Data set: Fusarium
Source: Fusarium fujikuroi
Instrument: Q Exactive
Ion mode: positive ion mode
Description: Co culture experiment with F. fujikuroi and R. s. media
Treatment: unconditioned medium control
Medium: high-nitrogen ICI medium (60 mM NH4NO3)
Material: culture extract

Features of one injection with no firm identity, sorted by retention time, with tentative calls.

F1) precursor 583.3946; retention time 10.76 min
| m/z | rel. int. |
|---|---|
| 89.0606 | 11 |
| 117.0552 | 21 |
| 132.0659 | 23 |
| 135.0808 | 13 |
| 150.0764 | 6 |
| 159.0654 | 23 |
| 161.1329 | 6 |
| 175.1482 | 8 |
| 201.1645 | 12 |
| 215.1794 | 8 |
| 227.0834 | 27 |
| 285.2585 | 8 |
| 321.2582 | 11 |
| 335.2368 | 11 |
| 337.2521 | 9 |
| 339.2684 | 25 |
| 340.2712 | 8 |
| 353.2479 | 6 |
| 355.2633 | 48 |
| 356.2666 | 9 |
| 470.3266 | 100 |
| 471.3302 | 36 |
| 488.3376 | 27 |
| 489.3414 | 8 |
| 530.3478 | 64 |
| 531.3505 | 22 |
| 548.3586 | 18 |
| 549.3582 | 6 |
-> Precursor loses H2O + NH3 to 548.3586. Low-mass fragments fit 161.1329 C12H17+, 135.0808 C9H11O+, 132.0659 C5H10NO3+, 117.0552 C5H9O3+, 89.0606 C4H9O2+.

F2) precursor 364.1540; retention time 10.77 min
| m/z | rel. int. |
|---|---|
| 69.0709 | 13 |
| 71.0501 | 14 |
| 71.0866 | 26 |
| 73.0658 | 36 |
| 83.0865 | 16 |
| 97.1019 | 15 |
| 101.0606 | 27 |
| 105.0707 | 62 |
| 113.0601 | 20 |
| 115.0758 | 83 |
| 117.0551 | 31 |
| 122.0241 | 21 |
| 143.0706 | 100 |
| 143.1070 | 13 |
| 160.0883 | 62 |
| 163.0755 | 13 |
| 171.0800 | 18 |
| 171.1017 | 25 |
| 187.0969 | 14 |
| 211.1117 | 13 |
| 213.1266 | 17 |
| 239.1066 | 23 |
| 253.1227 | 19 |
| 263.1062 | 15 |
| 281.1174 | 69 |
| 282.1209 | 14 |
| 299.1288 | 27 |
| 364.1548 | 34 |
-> The ion is C22H22NO4+. This scan alone may not settle the call. Estimated probability 0.96.
Fragment ions: 69.0709 C5H9+ | 71.0501 C4H7O+ | 71.0866 C5H11+ | 73.0658 C4H9O+ | 83.0865 C6H11+ | 97.1019 C7H13+ | 101.0606 C5H9O2+ | 105.0707 C8H9+ | 113.0601 C6H9O2+ | 115.0758 C6H11O2+ | 117.0551 C5H9O3+ | 122.0241 C6H4NO2+ | 143.1070 C8H15O2+ | 160.0883 C11H12O+• | 163.0755 C10H11O2+ | 171.0800 C12H11O+ | 171.1017 C9H15O3+ | 187.0969 C9H15O4+ | 211.1117 C15H15O+ | 239.1066 C16H15O2+ | 253.1227 C17H17O2+ | 263.1062 C18H15O2+ | 281.1174 C18H17O3+ loss of C4H5NO | 299.1288 C18H19O4+ loss of C4H3N | 364.1548 C22H22NO4+ precursor

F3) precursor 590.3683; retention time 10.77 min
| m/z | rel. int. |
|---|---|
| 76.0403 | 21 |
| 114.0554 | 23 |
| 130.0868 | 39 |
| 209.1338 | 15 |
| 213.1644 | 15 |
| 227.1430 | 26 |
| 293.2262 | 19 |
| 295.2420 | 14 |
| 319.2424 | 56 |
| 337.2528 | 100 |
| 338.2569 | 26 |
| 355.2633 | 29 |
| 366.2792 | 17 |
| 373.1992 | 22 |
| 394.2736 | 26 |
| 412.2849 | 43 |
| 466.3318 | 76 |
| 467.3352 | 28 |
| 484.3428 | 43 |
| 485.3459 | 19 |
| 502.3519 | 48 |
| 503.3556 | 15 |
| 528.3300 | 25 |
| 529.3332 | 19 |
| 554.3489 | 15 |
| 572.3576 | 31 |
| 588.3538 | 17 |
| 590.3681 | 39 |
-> C33H52NO8+; most likely C33H51NO8 as [M+H]+. No structure assigned. Likely class: Steroids and steroid derivatives. Estimated probability 0.86.
Fragment ions: 76.0403 C2H6NO2+ | 114.0554 C5H8NO2+ | 130.0868 C6H12NO2+ | 209.1338 C16H17+ | 213.1644 C16H21+ | 227.1430 C16H19O+ | 293.2262 C22H29+ | 295.2420 C22H31+ | 319.2424 C24H31+ | 337.2528 C24H33O+ | 355.2633 C24H35O2+ | 366.2792 C25H36NO+ | 394.2736 C26H36NO2+ | 412.2849 C26H38NO3+ | 466.3318 C30H44NO3+ | 484.3428 C30H46NO4+ | 554.3489 C33H48NO6+ loss of 2 H2O | 572.3576 C33H50NO7+ loss of H2O | 590.3681 C33H52NO8+ precursor
Ranked candidates for C33H51NO8 [M+H]+: CC(CCC(=O)NCC(=O)O)C1CCC2C3C(=O)CC4CC(OC(=O)CCCCCC(=O)O)CCC4(C)C3CCC12C (in silico): 0.10 | other: 0.90

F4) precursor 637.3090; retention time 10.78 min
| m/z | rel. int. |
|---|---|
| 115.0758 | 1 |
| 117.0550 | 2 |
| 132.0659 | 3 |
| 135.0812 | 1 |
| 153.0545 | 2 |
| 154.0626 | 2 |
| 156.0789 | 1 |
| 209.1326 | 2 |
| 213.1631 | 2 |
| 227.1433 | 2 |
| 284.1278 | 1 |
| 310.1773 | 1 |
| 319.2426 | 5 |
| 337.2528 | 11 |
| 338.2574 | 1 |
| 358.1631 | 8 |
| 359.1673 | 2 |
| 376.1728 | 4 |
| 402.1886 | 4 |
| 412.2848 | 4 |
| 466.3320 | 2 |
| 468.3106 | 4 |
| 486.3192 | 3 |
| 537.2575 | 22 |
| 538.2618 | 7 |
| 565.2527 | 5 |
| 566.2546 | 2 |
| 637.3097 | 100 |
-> C33H46N2NaO9+; most likely C33H46N2O9 as [M+Na]+. No structure assigned. Estimated probability 0.87.
Fragment ions: 115.0758 C6H11O2+ | 117.0550 C5H9O3+ | 132.0659 C5H10NO3+ | 135.0812 C9H11O+ | 153.0545 C8H9O3+ | 154.0626 C9H9NNa+ | 156.0789 C9H11NNa+ | 209.1326 C16H17+ | 227.1433 C16H19O+ | 310.1773 C18H25NNaO2+ | 319.2426 C24H31+ | 358.1631 C18H25NNaO5+ | 376.1728 C18H27NNaO6+ | 402.1886 C20H29NNaO6+ | 537.2575 C28H38N2NaO7+ | 565.2527 C29H38N2NaO8+ loss of C4H8O | 637.3097 C33H46N2NaO9+ precursor

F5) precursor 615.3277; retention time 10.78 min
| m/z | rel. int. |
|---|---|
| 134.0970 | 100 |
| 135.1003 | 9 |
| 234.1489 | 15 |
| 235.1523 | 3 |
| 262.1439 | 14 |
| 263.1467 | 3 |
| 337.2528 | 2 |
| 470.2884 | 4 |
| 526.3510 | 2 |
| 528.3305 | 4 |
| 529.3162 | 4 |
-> C33H47N2O9+; most likely C33H46N2O9 as [M+H]+. No structure assigned. Another ion of the same compound would help confirm this. Estimated probability 0.84.
Fragment ions: 134.0970 C9H12N+ | 234.1489 C14H20NO2+ | 262.1439 C15H20NO3+

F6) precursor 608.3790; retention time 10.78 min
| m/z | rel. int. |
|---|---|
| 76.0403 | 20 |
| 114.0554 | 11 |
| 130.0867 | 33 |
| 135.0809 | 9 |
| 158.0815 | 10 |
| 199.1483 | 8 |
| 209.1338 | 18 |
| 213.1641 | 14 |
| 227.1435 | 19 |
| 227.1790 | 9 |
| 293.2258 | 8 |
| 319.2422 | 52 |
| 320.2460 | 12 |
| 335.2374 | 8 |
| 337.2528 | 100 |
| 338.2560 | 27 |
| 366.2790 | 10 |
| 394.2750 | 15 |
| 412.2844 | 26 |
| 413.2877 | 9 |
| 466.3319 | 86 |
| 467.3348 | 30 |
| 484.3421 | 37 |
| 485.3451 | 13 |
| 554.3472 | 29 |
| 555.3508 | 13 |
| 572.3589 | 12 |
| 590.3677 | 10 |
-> C33H54NO9+; most likely C33H53NO9 as [M+H]+. No structure assigned. Estimated probability 0.81.
Fragment ions: 76.0403 C2H6NO2+ | 114.0554 C5H8NO2+ | 130.0867 C6H12NO2+ | 135.0809 C9H11O+ | 158.0815 C7H12NO3+ | 199.1483 C15H19+ | 209.1338 C16H17+ | 213.1641 C16H21+ | 227.1435 C16H19O+ | 227.1790 C17H23+ | 293.2258 C22H29+ | 319.2422 C24H31+ | 337.2528 C24H33O+ | 366.2790 C25H36NO+ | 412.2844 C26H38NO3+ | 466.3319 C30H44NO3+ | 484.3421 C30H46NO4+ | 554.3472 C33H48NO6+ loss of 3 H2O | 572.3589 C33H50NO7+ loss of 2 H2O | 590.3677 C33H52NO8+ loss of H2O

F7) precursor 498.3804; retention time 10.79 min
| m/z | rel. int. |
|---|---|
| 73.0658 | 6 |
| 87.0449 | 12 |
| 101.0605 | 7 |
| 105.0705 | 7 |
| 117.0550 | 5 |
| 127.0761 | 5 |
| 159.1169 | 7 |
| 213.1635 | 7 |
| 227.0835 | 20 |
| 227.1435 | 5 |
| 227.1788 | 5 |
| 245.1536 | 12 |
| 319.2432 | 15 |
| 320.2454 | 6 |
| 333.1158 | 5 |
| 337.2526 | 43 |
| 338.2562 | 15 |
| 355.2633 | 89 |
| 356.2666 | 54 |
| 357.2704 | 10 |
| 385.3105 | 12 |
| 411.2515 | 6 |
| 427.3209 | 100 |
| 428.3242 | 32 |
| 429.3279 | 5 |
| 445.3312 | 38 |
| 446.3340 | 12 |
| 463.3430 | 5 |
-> [M+NH4]+ of C28H48O6; probably CCC(O)COC(=O)CCC(C)C1CCC2C3C(O)CC4CC(O)CCC4(C)C3CC(O)C12C or a near isomer.

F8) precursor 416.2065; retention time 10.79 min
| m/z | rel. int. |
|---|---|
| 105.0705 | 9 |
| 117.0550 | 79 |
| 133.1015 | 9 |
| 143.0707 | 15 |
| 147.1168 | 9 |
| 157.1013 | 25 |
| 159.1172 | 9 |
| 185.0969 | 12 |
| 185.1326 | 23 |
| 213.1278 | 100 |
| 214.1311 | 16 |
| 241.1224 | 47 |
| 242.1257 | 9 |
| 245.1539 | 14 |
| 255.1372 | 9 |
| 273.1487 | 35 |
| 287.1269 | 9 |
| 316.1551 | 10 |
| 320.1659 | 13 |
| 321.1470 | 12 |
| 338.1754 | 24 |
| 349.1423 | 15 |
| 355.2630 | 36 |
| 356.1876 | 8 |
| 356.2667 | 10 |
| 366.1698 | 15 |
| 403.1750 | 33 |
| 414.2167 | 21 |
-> [M+H]+ of C23H29NO6; a weak lead is CC=C(C=C(C)C=C(C)C=CC=C(C)C(=O)C1C(=O)NC2(O)CCOC12)C(=O)OC or something close to it. Estimated probability 0.50.
Fragment ions: 105.0705 C8H9+ | 117.0550 C5H9O3+ | 133.1015 C10H13+ | 147.1168 C11H15+ | 157.1013 C12H13+ | 159.1172 C12H15+ | 185.0969 C13H13O+ | 185.1326 C14H17+ | 213.1278 C15H17O+ | 241.1224 C16H17O2+ | 245.1539 C16H21O2+ | 273.1487 C17H21O3+ | 316.1551 C18H22NO4+ | 320.1659 C21H22NO2+ loss of C2H8O4 | 338.1754 C21H24NO3+ loss of C2H6O3 | 356.1876 C21H26NO4+ loss of C2H4O2 | 366.1698 C22H24NO4+ loss of CH6O2
Ranked candidates for C23H29NO6 [M+H]+: CC=C(C=C(C)C=C(C)C=CC=C(C)C(=O)C1C(=O)NC2(O)CCOC12)C(=O)OC: 0.26 | other: 0.74

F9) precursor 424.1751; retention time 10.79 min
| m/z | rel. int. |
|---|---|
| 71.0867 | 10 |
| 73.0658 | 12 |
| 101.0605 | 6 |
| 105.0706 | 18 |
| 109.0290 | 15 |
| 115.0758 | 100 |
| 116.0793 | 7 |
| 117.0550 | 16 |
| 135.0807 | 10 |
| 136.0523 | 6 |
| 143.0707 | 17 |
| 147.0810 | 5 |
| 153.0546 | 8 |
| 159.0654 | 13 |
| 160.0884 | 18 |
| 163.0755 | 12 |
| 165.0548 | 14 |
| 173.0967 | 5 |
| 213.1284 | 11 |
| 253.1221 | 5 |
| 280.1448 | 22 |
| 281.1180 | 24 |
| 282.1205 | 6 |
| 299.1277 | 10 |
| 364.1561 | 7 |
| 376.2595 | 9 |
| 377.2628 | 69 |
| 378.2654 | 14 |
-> Ion formula probably C24H26NO6+. Another ion of the same compound would help confirm this. Estimated probability 0.62.
Fragment ions: 71.0867 C5H11+ | 73.0658 C4H9O+ | 101.0605 C5H9O2+ | 105.0706 C8H9+ | 109.0290 C6H5O2+ | 115.0758 C6H11O2+ | 117.0550 C5H9O3+ | 135.0807 C9H11O+ | 147.0810 C10H11O+ | 153.0546 C8H9O3+ | 159.0654 C7H11O4+ | 160.0884 C11H12O+• | 163.0755 C10H11O2+ | 165.0548 C9H9O3+ | 173.0967 C12H13O+ | 213.1284 C15H17O+ | 253.1221 C17H17O2+ | 281.1180 C18H17O3+ | 299.1277 C18H19O4+ | 364.1561 C22H22NO4+ loss of C2H4O2

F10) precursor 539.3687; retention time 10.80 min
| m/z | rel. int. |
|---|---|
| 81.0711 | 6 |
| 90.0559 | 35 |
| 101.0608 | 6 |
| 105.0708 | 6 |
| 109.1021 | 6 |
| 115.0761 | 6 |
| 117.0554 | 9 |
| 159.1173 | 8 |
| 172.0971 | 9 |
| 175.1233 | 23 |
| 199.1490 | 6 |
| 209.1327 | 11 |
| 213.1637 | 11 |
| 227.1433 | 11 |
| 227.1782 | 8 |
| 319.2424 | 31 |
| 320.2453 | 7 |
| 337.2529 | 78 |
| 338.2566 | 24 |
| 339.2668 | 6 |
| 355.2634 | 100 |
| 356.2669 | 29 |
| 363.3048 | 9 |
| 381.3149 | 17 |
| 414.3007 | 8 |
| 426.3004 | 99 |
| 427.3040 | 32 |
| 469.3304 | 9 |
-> C29H51N2O7+; most likely C29H47NO7 as [M+NH4]+. No structure assigned.

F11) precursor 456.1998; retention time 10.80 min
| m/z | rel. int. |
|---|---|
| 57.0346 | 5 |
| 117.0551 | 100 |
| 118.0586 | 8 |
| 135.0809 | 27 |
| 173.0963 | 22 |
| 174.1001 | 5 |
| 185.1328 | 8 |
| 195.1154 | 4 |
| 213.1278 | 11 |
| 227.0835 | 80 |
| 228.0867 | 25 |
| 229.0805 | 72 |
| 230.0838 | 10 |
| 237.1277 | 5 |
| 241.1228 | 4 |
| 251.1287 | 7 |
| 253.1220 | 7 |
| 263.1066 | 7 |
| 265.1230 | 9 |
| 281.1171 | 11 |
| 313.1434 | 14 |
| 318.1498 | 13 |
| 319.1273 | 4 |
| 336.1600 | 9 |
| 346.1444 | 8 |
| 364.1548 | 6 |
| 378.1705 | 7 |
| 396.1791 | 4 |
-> Ion formula probably C25H30NO7+. This scan alone may not settle the call. Estimated probability 0.52.
Fragment ions: 57.0346 C3H5O+ | 117.0551 C5H9O3+ | 135.0809 C9H11O+ | 173.0963 C12H13O+ | 185.1328 C14H17+ | 213.1278 C15H17O+ | 237.1277 C17H17O+ | 241.1228 C16H17O2+ | 251.1287 C14H19O4+ | 253.1220 C17H17O2+ | 263.1066 C18H15O2+ | 265.1230 C18H17O2+ | 281.1171 C18H17O3+ | 313.1434 C19H21O4+ | 318.1498 C21H20NO2+ | 336.1600 C21H22NO3+ | 346.1444 C22H20NO3+ | 364.1548 C22H22NO4+ loss of C3H8O3 | 378.1705 C23H24NO4+ loss of C2H6O3

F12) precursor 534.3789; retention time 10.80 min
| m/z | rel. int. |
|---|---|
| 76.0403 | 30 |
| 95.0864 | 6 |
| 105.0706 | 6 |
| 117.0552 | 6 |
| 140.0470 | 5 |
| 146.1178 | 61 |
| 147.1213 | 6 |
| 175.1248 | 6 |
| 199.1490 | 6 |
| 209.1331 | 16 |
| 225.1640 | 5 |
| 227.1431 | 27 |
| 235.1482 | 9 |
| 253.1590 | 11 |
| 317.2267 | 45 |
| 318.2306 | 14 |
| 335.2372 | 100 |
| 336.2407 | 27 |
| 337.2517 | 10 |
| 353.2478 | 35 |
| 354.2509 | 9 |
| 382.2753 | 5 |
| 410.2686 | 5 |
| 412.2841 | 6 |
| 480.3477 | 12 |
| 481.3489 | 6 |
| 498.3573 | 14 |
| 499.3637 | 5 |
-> Precursor loses 3 H2O to 480.3477. Low-mass fragments fit 146.1178 C7H16NO2+, 117.0552 C5H9O3+, 105.0706 C8H9+, 95.0864 C7H11+, 76.0403 C2H6NO2+.

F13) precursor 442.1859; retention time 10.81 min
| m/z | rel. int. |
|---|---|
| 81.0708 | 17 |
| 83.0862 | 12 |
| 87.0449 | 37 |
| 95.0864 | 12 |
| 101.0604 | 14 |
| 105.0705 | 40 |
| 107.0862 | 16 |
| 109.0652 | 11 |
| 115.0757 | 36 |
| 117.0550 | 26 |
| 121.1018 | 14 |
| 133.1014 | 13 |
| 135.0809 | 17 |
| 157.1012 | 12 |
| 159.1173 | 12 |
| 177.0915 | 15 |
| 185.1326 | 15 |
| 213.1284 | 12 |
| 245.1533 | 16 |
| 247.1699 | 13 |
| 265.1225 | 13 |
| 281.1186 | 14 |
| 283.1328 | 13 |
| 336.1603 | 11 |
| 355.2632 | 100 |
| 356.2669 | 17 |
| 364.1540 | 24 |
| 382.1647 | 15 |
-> Ion formula probably C24H28NO7+. This scan alone may not settle the call. Estimated probability 0.86.
Fragment ions: 81.0708 C6H9+ | 83.0862 C6H11+ | 87.0449 C4H7O2+ | 95.0864 C7H11+ | 101.0604 C5H9O2+ | 105.0705 C8H9+ | 107.0862 C8H11+ | 109.0652 C7H9O+ | 115.0757 C6H11O2+ | 117.0550 C5H9O3+ | 121.1018 C9H13+ | 133.1014 C10H13+ | 135.0809 C9H11O+ | 157.1012 C12H13+ | 159.1173 C12H15+ | 177.0915 C11H13O2+ | 185.1326 C14H17+ | 213.1284 C15H17O+ | 245.1533 C16H21O2+ | 247.1699 C16H23O2+ | 265.1225 C18H17O2+ | 281.1186 C18H17O3+ | 283.1328 C18H19O3+ | 336.1603 C21H22NO3+ | 364.1540 C22H22NO4+ loss of C2H6O3 | 382.1647 C22H24NO5+ loss of C2H4O2
Ranked candidates for C24H27NO7 [M+H]+: Platensimycin, CC12CC34C=CC(=O)C(C)(CCC(=O)Nc5c(O)ccc(C(=O)O)c5O)C3C(CC1C4)O2: 0.20 | Platencin A1, C=C1CC23C=CC(=O)C(C)(CCC(=O)Nc4c(O)ccc(C(=O)O)c4O)C2CC1CC3O: 0.04 | other: 0.76

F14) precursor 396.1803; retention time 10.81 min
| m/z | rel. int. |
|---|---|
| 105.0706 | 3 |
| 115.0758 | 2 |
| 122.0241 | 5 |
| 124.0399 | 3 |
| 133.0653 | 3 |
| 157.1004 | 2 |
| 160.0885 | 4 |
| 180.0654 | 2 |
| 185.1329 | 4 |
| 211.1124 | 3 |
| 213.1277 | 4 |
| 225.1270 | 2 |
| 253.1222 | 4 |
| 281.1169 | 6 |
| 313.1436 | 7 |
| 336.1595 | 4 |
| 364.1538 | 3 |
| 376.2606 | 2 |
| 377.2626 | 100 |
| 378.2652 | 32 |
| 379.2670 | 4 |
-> Ion formula probably C23H26NO5+. Much of the strong signal is not assigned to this ion.

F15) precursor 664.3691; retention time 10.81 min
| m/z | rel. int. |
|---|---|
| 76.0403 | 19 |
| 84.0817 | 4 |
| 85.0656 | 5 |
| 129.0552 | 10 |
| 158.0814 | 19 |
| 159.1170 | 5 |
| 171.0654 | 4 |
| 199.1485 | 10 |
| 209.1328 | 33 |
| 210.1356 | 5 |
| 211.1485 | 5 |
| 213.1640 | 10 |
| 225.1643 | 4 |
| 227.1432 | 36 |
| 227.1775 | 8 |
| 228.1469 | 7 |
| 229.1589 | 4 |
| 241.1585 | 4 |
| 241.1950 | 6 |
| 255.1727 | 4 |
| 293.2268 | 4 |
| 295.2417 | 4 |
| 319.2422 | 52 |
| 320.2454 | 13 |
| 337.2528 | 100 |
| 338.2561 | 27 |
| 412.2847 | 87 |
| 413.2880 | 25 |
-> Low-mass fragments fit 159.1170 C12H15+, 129.0552 C6H9O3+, 85.0656 C5H9O+, 76.0403 C2H6NO2+.

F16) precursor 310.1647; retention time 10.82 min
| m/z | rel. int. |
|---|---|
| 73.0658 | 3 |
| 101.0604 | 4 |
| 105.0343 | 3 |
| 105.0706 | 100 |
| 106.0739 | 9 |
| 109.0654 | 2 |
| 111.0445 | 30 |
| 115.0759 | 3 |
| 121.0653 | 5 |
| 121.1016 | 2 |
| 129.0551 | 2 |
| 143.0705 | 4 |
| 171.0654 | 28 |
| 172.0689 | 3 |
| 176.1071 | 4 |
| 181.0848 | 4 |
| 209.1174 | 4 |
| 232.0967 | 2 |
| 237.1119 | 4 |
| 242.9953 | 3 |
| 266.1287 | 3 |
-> C16H24NO5+; most likely C16H20O5 as [M+NH4]+. No structure assigned. Estimated probability 0.85.
Fragment ions: 105.0706 C8H9+ | 111.0445 C6H7O2+ | 121.0653 C8H9O+ | 171.0654 C8H11O4+ | 237.1119 C13H17O4+ loss of C3H7NO

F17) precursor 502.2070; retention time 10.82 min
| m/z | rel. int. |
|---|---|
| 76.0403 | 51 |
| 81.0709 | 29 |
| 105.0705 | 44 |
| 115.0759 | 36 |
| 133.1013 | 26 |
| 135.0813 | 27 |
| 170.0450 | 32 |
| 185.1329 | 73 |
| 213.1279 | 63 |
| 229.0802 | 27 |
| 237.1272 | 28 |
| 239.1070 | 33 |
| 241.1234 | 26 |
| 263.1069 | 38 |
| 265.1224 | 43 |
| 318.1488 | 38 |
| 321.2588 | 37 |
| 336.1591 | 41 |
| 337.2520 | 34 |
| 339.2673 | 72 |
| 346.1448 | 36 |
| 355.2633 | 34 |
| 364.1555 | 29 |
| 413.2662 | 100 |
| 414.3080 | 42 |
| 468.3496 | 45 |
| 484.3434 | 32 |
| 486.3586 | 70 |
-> C26H32NO9+; most likely C26H31NO9 as [M+H]+. No structure assigned. Estimated probability 0.80.
Fragment ions: 76.0403 C2H6NO2+ | 81.0709 C6H9+ | 105.0705 C8H9+ | 115.0759 C6H11O2+ | 133.1013 C10H13+ | 135.0813 C9H11O+ | 170.0450 C7H8NO4+ | 185.1329 C14H17+ | 213.1279 C15H17O+ | 237.1272 C17H17O+ | 239.1070 C16H15O2+ | 241.1234 C16H17O2+ | 263.1069 C18H15O2+ | 265.1224 C18H17O2+ | 318.1488 C21H20NO2+ | 336.1591 C21H22NO3+ | 364.1555 C22H22NO4+

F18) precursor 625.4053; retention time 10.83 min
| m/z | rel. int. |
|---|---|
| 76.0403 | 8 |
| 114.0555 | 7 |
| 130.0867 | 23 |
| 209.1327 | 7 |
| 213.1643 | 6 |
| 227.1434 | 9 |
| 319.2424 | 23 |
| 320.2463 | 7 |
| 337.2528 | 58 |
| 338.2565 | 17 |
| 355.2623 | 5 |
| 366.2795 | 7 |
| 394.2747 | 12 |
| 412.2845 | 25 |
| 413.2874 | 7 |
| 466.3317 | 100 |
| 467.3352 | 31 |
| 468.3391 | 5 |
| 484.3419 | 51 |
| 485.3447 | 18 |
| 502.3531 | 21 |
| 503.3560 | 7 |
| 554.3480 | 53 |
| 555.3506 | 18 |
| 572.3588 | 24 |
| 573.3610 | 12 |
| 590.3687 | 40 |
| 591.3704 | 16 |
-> C33H57N2O9+; most likely C33H53NO9 as [M+NH4]+. No structure assigned. Estimated probability 0.74.
Fragment ions: 76.0403 C2H6NO2+ | 114.0555 C5H8NO2+ | 130.0867 C6H12NO2+ | 209.1327 C16H17+ | 213.1643 C16H21+ | 227.1434 C16H19O+ | 319.2424 C24H31+ | 337.2528 C24H33O+ | 412.2845 C23H40O6+• | 466.3317 C30H44NO3+ | 484.3419 C30H46NO4+ | 502.3531 C30H48NO5+ | 554.3480 C33H48NO6+ loss of H9NO3 | 572.3588 C33H50NO7+ loss of 2 H2O + NH3 | 590.3687 C33H52NO8+ loss of H2O + NH3

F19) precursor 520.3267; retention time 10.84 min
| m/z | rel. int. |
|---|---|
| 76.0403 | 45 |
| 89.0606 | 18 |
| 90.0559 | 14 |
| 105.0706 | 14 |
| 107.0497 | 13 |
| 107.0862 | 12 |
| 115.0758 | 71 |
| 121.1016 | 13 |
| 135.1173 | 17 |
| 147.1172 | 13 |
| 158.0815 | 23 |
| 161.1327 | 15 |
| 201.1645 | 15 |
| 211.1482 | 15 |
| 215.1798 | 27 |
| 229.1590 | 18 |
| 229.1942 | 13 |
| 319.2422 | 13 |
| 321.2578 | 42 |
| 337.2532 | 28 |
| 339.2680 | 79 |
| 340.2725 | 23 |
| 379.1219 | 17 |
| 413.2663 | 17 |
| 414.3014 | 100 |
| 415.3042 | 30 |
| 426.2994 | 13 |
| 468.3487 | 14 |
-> C29H46NO7+; most likely C29H45NO7 as [M+H]+. No structure assigned. Estimated probability 0.78.
Fragment ions: 76.0403 C2H6NO2+ | 90.0559 C3H8NO2+ | 105.0706 C8H9+ | 107.0497 C7H7O+ | 107.0862 C8H11+ | 115.0758 C6H11O2+ | 121.1016 C9H13+ | 135.1173 C10H15+ | 147.1172 C11H15+ | 158.0815 C7H12NO3+ | 161.1327 C12H17+ | 201.1645 C15H21+ | 211.1482 C16H19+ | 215.1798 C16H23+ | 229.1590 C16H21O+ | 321.2578 C24H33+ | 337.2532 C24H33O+ | 339.2680 C24H35O+ | 414.3014 C26H40NO3+
Ranked candidates for C29H45NO7 [M+H]+: CC(=O)C(=O)OC1CCC2(C)C(CCC3C2CC(O)C2(C)C(C(C)CCC(=O)NCC(=O)O)CCC32)C1 (in silico): 0.10 | other: 0.90
